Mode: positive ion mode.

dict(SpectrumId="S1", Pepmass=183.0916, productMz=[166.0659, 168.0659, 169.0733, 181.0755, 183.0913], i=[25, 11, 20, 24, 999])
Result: Ion C12H11N2+, likely [M+H]+ of C12H10N2; structure open. Retention 175 s.

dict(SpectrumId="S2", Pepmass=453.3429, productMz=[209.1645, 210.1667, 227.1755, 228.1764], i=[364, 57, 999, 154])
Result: Ion formula probably C24H45N4O4+. Retention 80 s.
Peak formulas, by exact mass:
227.1755: C12H23N2O2+
209.1645: C12H21N2O+

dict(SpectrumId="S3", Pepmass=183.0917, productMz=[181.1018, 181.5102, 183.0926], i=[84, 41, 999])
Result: Composition C12H11N2+; not identified further. A better scan would help confirm this. Retention 168 s.

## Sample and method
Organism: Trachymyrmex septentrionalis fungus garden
Instrument: maXis
Study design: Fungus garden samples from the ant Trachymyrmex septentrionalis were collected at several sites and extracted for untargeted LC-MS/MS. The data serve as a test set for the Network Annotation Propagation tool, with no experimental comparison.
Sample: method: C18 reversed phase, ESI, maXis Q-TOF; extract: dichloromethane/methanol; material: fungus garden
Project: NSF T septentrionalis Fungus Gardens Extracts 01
